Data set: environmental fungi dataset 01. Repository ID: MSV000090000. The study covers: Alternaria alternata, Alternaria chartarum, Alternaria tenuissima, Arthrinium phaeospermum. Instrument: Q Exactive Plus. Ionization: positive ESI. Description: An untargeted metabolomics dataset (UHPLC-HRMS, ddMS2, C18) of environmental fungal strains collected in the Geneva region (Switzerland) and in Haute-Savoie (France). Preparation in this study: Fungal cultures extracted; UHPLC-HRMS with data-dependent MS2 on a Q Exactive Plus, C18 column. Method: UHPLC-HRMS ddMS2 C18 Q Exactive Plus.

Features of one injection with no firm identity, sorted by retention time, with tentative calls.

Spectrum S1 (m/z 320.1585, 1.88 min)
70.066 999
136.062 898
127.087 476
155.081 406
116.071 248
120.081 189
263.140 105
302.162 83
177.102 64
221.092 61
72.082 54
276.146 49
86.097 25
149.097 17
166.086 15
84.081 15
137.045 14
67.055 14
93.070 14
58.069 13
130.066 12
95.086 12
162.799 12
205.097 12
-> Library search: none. No confident formula. Low-mass fragments fit 155.081 C7H11N2O2+, 136.062 C5H6N5+, 127.087 C6H11N2O+, 120.081 C8H10N+, 116.071 C5H10NO2+. Possible markers: 136.062 (protonated adenine), 120.081 (phenylalanine immonium).

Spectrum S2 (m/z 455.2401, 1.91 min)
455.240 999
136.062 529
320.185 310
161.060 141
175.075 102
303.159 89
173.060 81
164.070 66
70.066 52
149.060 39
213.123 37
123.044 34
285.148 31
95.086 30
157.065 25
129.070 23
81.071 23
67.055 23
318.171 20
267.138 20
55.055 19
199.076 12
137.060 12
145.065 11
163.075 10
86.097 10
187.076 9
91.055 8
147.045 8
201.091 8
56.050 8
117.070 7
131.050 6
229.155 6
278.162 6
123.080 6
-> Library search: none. No confident formula. Low-mass fragments fit 136.062 C5H6N5+, 123.044 C7H7O2+, 95.086 C7H11+. Possible markers: 136.062 (protonated adenine).

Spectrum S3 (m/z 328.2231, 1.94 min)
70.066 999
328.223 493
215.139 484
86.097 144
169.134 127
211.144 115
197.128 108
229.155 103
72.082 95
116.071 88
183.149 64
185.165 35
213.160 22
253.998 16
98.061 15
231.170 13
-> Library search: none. No confident formula. Low-mass fragments fit 169.134 C9H17N2O+, 116.071 C5H10NO2+, 86.097 C5H12N+.

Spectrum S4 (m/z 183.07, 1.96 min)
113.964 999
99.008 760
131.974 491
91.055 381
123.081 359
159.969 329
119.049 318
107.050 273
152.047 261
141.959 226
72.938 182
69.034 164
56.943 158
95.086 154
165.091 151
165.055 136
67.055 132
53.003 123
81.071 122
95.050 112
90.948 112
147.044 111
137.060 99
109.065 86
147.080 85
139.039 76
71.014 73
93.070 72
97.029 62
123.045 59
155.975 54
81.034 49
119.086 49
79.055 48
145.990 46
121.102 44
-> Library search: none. No confident formula. Low-mass fragments fit 123.081 C8H11O+, 109.065 C7H9O+, 107.050 C7H7O+, 95.086 C7H11+, 93.070 C7H9+, 91.055 C7H7+. Possible markers: 91.055 (benzyl or tropylium).

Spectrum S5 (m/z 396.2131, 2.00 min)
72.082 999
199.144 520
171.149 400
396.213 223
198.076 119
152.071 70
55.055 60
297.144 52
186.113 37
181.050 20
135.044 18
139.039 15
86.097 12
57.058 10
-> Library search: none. No confident formula. Low-mass fragments fit 171.149 C9H19N2O+, 152.071 C8H10NO2+.

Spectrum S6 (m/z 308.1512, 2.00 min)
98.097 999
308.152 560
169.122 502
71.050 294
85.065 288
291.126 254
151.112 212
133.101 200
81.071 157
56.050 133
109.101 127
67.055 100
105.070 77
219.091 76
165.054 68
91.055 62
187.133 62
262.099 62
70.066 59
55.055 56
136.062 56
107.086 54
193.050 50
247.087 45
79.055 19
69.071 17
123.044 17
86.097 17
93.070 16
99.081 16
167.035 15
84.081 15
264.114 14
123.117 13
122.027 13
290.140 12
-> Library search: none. No confident formula. Low-mass fragments fit 169.122 C10H17O2+, 151.112 C10H15O+, 136.062 C5H6N5+, 133.101 C10H13+, 109.101 C8H13+, 107.086 C8H11+, 105.070 C8H9+, 98.097 C6H12N+, 91.055 C7H7+, 85.065 C5H9O+, 70.066 C4H8N+.

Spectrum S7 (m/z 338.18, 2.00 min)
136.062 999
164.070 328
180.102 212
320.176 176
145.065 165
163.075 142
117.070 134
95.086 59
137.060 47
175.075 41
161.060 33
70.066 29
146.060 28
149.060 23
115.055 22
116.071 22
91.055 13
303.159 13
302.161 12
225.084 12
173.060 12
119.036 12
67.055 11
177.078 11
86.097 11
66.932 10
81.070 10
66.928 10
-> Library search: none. No confident formula. Low-mass fragments fit 145.065 C10H9O+, 136.062 C5H6N5+, 117.070 C9H9+, 95.086 C7H11+. Possible markers: 136.062 (protonated adenine).

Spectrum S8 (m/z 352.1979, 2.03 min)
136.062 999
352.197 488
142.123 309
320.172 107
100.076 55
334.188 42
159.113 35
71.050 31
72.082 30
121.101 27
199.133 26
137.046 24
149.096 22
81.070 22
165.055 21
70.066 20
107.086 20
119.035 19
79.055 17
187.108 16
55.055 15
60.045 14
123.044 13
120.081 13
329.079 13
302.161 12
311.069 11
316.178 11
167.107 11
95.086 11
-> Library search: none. No confident formula. Low-mass fragments fit 142.123 C8H16NO+, 136.062 C5H6N5+, 100.076 C5H10NO+. Possible markers: 136.062 (protonated adenine).

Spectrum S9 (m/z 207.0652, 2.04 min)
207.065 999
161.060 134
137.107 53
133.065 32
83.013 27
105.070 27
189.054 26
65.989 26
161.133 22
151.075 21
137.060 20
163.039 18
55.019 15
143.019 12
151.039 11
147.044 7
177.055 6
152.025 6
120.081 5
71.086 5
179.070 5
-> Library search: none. No confident formula. Low-mass fragments fit 133.065 C9H9O+, 105.070 C8H9+, 83.013 C4H3O2+.

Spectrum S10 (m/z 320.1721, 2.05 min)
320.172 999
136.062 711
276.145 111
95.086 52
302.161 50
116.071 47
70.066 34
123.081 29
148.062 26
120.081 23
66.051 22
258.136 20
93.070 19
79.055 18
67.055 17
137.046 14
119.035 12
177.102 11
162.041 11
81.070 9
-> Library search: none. No confident formula. Low-mass fragments fit 136.062 C5H6N5+, 116.071 C5H10NO2+, 95.086 C7H11+. Possible markers: 136.062 (protonated adenine).

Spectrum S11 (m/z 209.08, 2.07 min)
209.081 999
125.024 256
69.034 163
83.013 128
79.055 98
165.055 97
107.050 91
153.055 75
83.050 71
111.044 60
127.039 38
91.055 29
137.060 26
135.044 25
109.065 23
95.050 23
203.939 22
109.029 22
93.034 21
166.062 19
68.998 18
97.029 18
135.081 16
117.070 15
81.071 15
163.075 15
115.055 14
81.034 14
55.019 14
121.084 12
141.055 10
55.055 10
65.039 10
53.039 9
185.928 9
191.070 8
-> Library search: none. No confident formula. Low-mass fragments fit 153.055 C8H9O3+, 135.081 C9H11O+, 127.039 C6H7O3+, 125.024 C6H5O3+, 117.070 C9H9+, 115.055 C9H7+, 111.044 C6H7O2+, 109.065 C7H9O+, 109.029 C6H5O2+, 107.050 C7H7O+, 97.029 C5H5O2+, 95.050 C6H7O+, 93.034 C6H5O+, 91.055 C7H7+, 83.013 C4H3O2+, 81.071 C6H9+.

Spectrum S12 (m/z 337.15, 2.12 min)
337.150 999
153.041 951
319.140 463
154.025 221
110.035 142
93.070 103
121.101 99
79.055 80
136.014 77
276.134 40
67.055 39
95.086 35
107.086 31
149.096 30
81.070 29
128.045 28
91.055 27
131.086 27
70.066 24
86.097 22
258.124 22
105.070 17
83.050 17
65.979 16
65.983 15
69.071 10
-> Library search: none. No confident formula. Low-mass fragments fit 121.101 C9H13+, 110.035 C4H4N3O+, 93.070 C7H9+.

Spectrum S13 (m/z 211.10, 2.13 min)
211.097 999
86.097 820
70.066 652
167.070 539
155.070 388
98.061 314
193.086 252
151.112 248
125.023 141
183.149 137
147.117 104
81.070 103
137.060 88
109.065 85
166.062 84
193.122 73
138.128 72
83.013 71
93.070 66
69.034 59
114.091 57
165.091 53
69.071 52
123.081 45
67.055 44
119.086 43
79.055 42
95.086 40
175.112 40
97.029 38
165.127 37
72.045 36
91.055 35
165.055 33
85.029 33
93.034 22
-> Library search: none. No confident formula. Low-mass fragments fit 147.117 C11H15+, 119.086 C9H11+, 93.070 C7H9+, 81.070 C6H9+, 79.055 C6H7+, 69.071 C5H9+.

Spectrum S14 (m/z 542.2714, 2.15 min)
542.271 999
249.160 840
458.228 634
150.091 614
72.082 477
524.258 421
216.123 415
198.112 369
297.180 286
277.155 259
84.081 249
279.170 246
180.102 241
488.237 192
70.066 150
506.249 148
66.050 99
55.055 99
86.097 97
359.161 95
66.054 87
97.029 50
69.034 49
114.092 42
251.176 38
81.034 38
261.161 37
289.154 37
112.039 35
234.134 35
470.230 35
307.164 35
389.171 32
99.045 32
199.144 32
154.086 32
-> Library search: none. No confident formula. Low-mass fragments fit 150.091 C9H12NO+, 114.092 C6H12NO+, 97.029 C5H5O2+, 86.097 C5H12N+, 84.081 C5H10N+, 69.034 C4H5O+. Possible markers: 84.081 (lysine or pipecolate immonium).

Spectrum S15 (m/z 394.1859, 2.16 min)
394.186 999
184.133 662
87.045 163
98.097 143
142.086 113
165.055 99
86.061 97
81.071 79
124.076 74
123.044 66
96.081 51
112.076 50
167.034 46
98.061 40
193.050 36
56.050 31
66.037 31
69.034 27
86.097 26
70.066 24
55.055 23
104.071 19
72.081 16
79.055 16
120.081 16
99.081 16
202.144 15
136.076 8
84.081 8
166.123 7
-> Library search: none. No confident formula. Low-mass fragments fit 142.086 C7H12NO2+, 124.076 C7H10NO+, 123.044 C7H7O2+, 112.076 C6H10NO+, 98.097 C6H12N+, 98.061 C5H8NO+, 96.081 C6H10N+, 87.045 C4H7O2+.

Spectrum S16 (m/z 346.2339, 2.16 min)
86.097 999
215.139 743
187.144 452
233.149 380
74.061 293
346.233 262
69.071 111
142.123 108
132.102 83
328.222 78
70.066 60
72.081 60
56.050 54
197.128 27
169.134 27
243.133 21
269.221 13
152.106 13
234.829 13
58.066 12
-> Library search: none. No confident formula. Low-mass fragments fit 142.123 C8H16NO+, 132.102 C6H14NO2+, 86.097 C5H12N+, 72.081 C4H10N+. Possible markers: 86.097 (leucine or isoleucine immonium).
